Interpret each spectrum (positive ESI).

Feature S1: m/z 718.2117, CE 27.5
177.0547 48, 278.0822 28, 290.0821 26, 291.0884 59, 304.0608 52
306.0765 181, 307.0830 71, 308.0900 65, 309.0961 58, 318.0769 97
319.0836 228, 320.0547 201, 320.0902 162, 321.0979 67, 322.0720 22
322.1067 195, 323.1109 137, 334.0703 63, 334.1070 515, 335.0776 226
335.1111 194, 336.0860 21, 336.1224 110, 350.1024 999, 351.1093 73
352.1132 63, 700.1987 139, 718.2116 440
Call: Candidate ion formulas, none certain: C30H41NO17P+, score 0.71; C35H37NNaO14+, score 0.26. Top candidate: [M+H]+ of C30H40NO17P. Under C30H41NO17P+: main product ions: 700.1987 C30H39NO16P+, 350.1024 C20H16NO5+, 336.1224 C20H18NO4+, 335.0776 C16H15O8+, 334.1070 C20H16NO4+, 323.1109 C9H24O10P+, 322.1067 C19H16NO4+, 321.0979 C16H17O7+, 320.0902 C12H19NO7P+, 320.0547 C18H10NO5+, 318.0769 C19H12NO4+, 308.0900 C11H19NO7P+, 306.0765 C18H12NO4+, 304.0608 C18H10NO4+, 177.0547 C10H9O3+.

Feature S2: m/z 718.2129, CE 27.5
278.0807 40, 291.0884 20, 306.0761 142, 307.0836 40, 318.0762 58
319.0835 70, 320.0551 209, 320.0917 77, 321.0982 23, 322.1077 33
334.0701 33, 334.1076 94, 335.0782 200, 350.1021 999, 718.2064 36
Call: Candidate ion formulas, none certain: C37H36NO14+, score 0.54; C29H40N3O16S+, score 0.09. Under C37H36NO14+: fragments: 350.1021 C20H16NO5+, 334.1076 C20H16NO4+, 320.0917 C19H14NO4+, 320.0551 C18H10NO5+, 318.0762 C19H12NO4+, 306.0761 C18H12NO4+, 278.0807 C17H12NO3+.

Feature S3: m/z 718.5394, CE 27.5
67.0549 41 (C5H7+), 69.0707 146 (C5H9+), 81.0705 97 (C6H9+), 83.0863 74 (C6H11+), 93.0703 54 (C7H9+)
95.0860 82 (C7H11+), 97.1017 51 (C7H13+), 107.0861 84 (C8H11+), 109.1018 121 (C8H13+), 121.1016 47 (C9H13+)
123.1171 49 (C9H15+), 135.1170 64 (C10H15+), 201.0906 45 (C13H13O2+), 225.0913 45 (C15H13O2+), 227.1069 50 (C15H15O2+)
241.1224 52 (C16H17O2+), 251.1426 46 (C18H19O+), 253.1224 64 (C17H17O2+), 259.0966 58 (C15H15O4+), 265.1224 42 (C18H17O2+)
267.1382 60 (C18H19O2+), 279.1378 94 (C19H19O2+), 282.2780 80, 285.1125 54 (C17H17O4+), 293.1529 59 (C20H21O2+)
295.1335 46 (C19H19O3+), 299.1272 69 (C18H19O4+), 307.2046 150, 321.1490 47, 325.1435 57
335.2004 314 (C23H27O2+), 353.1735 47, 353.2105 103, 363.1958 90, 381.2058 999
437.2684 275 (C21H42O7P+)
Call: Best ion formula, uncertain: C39H77NO8P+. Likely class: Glycerophospholipids.

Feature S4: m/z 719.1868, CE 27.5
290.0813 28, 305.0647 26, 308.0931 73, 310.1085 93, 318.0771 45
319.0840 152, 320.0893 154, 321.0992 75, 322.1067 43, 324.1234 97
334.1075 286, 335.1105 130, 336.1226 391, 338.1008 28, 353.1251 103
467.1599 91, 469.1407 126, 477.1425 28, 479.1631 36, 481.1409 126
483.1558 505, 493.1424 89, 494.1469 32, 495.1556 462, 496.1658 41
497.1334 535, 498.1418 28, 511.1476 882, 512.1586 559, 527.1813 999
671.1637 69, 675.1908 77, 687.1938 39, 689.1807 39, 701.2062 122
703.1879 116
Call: Candidate ion formulas, none certain: C39H31N2O12+, score 0.11.

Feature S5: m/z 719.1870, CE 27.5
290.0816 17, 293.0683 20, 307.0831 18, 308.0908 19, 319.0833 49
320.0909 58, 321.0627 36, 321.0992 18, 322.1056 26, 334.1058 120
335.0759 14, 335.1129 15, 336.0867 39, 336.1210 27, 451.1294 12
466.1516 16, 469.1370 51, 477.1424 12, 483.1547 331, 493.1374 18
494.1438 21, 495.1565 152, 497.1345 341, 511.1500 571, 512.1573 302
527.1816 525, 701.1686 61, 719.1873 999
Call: Candidate ion formulas, none certain: C39H31N2O12+, score 0.17.

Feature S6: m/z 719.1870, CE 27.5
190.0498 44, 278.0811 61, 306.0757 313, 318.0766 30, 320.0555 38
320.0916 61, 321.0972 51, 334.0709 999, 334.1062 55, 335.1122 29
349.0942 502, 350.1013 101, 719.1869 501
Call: Candidate ion formulas, none certain: C39H31N2O12+, score 0.18.

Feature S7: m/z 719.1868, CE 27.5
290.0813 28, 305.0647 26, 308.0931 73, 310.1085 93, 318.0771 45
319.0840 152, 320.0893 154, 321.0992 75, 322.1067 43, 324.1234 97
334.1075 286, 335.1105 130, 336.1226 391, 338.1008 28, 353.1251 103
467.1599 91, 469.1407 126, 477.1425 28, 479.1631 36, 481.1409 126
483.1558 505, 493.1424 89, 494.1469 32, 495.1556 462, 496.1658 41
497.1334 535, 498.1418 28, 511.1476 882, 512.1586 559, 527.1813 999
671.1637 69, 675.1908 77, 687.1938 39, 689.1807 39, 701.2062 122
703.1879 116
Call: Candidate ion formulas, none certain: C39H31N2O12+, score 0.11.

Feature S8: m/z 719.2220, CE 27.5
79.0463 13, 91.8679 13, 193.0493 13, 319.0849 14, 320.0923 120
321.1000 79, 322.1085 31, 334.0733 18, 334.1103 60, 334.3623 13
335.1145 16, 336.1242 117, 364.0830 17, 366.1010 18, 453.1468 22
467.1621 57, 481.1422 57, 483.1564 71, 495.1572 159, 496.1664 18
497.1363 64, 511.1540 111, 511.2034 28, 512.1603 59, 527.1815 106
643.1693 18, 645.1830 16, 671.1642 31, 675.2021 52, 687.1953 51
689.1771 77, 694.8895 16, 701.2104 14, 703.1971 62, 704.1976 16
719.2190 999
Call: Precursor loses CH4O to 687.1953.

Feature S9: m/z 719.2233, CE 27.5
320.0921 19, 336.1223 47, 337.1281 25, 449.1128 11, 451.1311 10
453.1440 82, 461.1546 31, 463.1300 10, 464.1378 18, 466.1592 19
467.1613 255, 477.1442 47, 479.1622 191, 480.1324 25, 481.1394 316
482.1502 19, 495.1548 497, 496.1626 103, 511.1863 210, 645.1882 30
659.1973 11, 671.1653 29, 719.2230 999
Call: Candidate ion formulas, none certain: C40H35N2O11+, score 0.23.

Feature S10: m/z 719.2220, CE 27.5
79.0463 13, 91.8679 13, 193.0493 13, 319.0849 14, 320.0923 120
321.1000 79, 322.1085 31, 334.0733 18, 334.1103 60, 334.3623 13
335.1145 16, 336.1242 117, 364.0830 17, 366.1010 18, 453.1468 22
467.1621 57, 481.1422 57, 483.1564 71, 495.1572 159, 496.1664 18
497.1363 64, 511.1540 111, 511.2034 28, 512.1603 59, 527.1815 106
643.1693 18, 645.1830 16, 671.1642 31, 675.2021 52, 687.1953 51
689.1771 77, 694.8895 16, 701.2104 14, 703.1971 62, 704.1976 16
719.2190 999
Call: Precursor loses CH4O to 687.1953.

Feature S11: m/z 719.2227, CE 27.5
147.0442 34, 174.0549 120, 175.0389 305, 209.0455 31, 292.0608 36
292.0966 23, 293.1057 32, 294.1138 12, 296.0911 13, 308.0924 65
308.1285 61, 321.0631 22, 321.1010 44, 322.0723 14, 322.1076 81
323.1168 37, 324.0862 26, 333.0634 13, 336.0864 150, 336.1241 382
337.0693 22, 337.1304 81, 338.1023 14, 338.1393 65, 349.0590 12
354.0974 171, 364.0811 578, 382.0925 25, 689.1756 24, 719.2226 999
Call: Candidate ion formulas, none certain: C40H35N2O11+, score 0.17.

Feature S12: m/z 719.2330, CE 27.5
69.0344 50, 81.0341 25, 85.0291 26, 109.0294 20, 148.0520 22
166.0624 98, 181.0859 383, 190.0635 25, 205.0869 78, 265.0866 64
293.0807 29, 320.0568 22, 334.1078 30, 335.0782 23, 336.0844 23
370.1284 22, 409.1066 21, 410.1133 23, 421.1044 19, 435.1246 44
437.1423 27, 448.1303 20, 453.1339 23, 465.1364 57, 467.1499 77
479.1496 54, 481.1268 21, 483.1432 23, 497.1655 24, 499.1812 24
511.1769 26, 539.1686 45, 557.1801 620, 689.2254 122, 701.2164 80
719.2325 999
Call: Precursor loses C6H10O5 to 557.1801. Candidate ion formulas, none certain: C26H43N2O21+, score 0.20.

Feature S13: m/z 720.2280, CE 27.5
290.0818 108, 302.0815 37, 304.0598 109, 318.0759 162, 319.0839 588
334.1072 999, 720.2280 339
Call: Candidate ion formulas, none certain: C37H38NO14+, score 0.52. Under C37H38NO14+: fragments: 334.1072 C20H16NO4+, 318.0759 C19H12NO4+, 304.0598 C18H10NO4+, 290.0818 C18H12NO3+.

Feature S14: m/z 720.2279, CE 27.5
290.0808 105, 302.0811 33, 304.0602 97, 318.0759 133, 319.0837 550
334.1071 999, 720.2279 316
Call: Candidate ion formulas, none certain: C37H38NO14+, score 0.46.

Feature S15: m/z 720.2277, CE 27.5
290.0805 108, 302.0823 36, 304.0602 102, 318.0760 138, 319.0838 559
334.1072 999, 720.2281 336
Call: Candidate ion formulas, none certain: C37H38NO14+, score 0.41.

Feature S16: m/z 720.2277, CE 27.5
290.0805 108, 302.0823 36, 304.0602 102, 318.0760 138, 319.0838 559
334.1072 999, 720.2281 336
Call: Candidate ion formulas, none certain: C37H38NO14+, score 0.41.

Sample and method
Source given for the study: Coptis chinensis
Mass spectrometer: Q Exactive
Study: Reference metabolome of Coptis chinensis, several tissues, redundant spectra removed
